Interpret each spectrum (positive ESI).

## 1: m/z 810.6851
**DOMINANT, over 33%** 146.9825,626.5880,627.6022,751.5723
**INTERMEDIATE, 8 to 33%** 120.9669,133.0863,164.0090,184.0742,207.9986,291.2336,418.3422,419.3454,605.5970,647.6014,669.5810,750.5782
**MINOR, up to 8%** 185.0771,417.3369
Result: Tentative composition C48H92NO8+. This scan alone may not settle the call. It comes off at 23.8 min.

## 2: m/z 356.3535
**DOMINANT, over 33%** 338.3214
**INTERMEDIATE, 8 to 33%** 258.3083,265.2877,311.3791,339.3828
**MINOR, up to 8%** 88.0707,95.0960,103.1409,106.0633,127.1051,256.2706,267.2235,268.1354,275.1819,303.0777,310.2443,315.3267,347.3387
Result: Tentative composition C22H46NO2+. Some main peaks are unassigned, so the spectrum may be mixed. It comes off at 23.8 min.

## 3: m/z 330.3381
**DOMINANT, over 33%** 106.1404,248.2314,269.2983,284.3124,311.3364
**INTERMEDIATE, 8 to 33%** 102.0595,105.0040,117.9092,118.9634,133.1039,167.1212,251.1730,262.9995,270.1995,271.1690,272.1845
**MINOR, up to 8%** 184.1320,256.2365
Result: Tentative composition C20H44NO2+. Some main peaks are unassigned, so the spectrum may be mixed. It comes off at 23.9 min.

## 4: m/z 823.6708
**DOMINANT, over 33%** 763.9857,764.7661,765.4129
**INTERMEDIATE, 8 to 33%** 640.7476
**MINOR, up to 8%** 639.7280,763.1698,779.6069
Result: Composition C46H93N2NaO6P+; not identified further. This scan alone may not settle the call. Some main peaks are unassigned, so the spectrum may be mixed. It comes off at 24.0 min.

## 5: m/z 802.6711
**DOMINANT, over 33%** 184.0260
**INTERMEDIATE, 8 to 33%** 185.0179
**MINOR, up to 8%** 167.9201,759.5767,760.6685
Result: Tentative composition C46H93NO7P+. This scan alone may not settle the call. It comes off at 24.1 min.

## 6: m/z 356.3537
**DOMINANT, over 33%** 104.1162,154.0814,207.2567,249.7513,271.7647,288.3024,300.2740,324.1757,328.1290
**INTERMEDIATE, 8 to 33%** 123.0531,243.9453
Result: Tentative composition C22H46NO2+. Some main peaks are unassigned, so the spectrum may be mixed. It comes off at 24.1 min.

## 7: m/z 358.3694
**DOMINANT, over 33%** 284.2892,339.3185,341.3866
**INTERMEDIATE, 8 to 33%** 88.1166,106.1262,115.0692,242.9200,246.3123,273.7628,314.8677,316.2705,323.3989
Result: Tentative composition C22H48NO2+. It comes off at 24.2 min.

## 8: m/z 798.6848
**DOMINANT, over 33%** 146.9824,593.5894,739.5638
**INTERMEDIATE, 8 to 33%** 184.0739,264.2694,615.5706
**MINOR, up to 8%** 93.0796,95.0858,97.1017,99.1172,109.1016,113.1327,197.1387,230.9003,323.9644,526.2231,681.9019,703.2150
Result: Tentative composition C47H92NO8+. This scan alone may not settle the call. It comes off at 24.2 min.

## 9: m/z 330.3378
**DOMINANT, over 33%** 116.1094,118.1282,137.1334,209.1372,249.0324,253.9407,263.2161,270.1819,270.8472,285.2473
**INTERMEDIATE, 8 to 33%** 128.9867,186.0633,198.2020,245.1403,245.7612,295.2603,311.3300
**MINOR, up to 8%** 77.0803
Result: Composition C20H44NO2+; not identified further. This scan alone may not settle the call. Some main peaks are unassigned, so the spectrum may be mixed. It comes off at 24.2 min.

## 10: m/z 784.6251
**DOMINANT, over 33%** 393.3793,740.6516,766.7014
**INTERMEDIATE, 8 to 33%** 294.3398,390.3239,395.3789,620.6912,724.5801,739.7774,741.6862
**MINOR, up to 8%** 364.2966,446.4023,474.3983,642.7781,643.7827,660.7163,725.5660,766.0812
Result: Tentative composition C45H87NO7P+. Some main peaks are unassigned, so the spectrum may be mixed. It comes off at 24.3 min.

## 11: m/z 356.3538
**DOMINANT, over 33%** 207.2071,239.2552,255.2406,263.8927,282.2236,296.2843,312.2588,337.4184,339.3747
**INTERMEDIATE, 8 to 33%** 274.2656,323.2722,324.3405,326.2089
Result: Composition C22H46NO2+; not identified further. Some main peaks are unassigned, so the spectrum may be mixed. It comes off at 24.3 min.

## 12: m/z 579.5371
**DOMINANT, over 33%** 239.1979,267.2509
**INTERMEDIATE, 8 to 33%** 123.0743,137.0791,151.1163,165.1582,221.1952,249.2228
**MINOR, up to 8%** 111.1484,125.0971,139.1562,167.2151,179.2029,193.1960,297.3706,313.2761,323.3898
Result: Composition C37H71O4+; not identified further. This scan alone may not settle the call. Some main peaks are unassigned, so the spectrum may be mixed. It comes off at 24.3 min.

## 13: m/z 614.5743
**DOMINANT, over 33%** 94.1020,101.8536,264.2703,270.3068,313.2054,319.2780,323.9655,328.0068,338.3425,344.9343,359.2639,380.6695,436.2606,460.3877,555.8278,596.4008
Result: Tentative composition C37H76NO5+. This scan alone may not settle the call. It comes off at 24.3 min.

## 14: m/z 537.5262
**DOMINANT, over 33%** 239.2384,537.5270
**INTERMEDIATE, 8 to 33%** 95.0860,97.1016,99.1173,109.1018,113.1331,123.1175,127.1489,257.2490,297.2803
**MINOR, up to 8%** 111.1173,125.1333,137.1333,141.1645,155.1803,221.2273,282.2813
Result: Ranked ion formulas (unconfirmed): C35H69O3+, score 0.88. If right, neutral C35H68O3, [M+H]+. If C35H69O3+: peaks explained: 297.2803 C19H37O2+, 257.2490 C16H33O2+, 239.2384 C16H31O+, 221.2273 C16H29+, 155.1803 C11H23+, 141.1645 C10H21+, 137.1333 C10H17+, 127.1489 C9H19+, 125.1333 C9H17+, 123.1175 C9H15+, 113.1331 C8H17+, 111.1173 C8H15+, 109.1018 C8H13+, 99.1173 C7H15+, 97.1016 C7H13+, 95.0860 C7H11+. It comes off at 24.4 min.

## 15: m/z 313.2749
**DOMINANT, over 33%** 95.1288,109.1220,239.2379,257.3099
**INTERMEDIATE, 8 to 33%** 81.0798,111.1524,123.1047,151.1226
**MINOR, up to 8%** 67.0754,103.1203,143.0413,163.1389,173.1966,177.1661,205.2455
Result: Composition C19H37O3+; not identified further. This scan alone may not settle the call. Some main peaks are unassigned, so the spectrum may be mixed. It comes off at 24.4 min.

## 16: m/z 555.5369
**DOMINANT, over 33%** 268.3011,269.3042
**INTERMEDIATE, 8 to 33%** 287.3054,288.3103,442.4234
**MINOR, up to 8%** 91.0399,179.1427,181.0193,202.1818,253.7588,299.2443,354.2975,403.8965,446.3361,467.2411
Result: Tentative composition C35H71O4+. Another ion of the same compound would help confirm this. Some main peaks are unassigned, so the spectrum may be mixed. It comes off at 24.4 min.

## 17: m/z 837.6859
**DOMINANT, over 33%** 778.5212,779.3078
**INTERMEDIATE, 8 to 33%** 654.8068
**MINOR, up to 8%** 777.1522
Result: Composition C47H95N2NaO6P+; not identified further. This scan alone may not settle the call. Some main peaks are unassigned, so the spectrum may be mixed. It comes off at 24.4 min.

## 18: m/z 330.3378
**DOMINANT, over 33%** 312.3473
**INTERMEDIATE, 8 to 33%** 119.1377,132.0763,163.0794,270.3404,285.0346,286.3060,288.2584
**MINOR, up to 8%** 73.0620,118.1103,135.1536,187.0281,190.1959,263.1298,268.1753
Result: Tentative composition C20H44NO2+. Some main peaks are unassigned, so the spectrum may be mixed. It comes off at 24.4 min.

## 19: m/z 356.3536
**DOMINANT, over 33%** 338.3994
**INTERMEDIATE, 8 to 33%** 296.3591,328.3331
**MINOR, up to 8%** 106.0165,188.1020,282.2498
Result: Composition C22H46NO2+; not identified further. Some main peaks are unassigned, so the spectrum may be mixed. It comes off at 24.5 min.

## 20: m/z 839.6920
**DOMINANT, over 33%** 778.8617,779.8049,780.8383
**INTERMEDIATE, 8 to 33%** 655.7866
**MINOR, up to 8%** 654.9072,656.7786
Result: Composition C47H95N2NaO6P+; not identified further. What was isolated is the M+2 isotope of that ion. It comes off at 24.5 min.

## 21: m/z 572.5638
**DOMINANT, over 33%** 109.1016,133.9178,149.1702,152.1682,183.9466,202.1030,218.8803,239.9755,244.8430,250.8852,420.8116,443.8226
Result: Likely inorganic or metal-containing ion. Confidence 0.65. It comes off at 24.5 min.

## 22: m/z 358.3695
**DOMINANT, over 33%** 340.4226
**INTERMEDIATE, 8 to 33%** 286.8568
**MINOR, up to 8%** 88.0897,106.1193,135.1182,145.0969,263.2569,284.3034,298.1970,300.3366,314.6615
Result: Tentative composition C22H48NO2+. Some main peaks are unassigned, so the spectrum may be mixed. It comes off at 24.5 min.

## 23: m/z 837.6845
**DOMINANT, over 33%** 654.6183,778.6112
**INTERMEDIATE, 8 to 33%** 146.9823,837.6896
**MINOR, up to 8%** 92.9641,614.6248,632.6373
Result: Likely the lipid SM 42:1;O2 (C47H95N2O6P, [M+Na]+). Confidence 0.83. It comes off at 24.5 min.
Assigned peaks: 146.9823: C2H5NaO4P+; 654.6183: C42H81NNaO2+; 778.6112: C44H86NNaO6P+; 837.6896: C47H95N2NaO6P+ precursor

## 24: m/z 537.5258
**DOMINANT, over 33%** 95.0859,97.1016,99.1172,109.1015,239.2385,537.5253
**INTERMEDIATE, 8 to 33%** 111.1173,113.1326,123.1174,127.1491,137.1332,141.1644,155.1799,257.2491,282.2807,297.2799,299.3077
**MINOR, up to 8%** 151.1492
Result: Ranked ion formulas (unconfirmed): C35H69O3+, score 0.76. If right, neutral C35H68O3, [M+H]+. If C35H69O3+: main product ions: 297.2799 C19H37O2+, 257.2491 C16H33O2+, 239.2385 C16H31O+, 155.1799 C11H23+, 151.1492 C11H19+, 141.1644 C10H21+, 137.1332 C10H17+, 127.1491 C9H19+, 123.1174 C9H15+, 113.1326 C8H17+, 111.1173 C8H15+, 109.1015 C8H13+, 99.1172 C7H15+, 97.1016 C7H13+, 95.0859 C7H11+. It comes off at 24.5 min.

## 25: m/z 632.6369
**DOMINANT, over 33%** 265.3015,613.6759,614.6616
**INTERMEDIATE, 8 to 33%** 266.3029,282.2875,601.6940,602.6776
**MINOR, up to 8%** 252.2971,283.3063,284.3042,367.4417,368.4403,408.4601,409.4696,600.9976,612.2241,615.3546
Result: Likely inorganic or metal-containing ion. Confidence 0.80. It comes off at 24.6 min.

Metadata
Organism: Homo sapiens
MS platform: LTQ Orbitrap Velos
Sample: time: 48 h; material: cells; treatment: viral protein orf10 plasmid; strain: HEK293T
Title: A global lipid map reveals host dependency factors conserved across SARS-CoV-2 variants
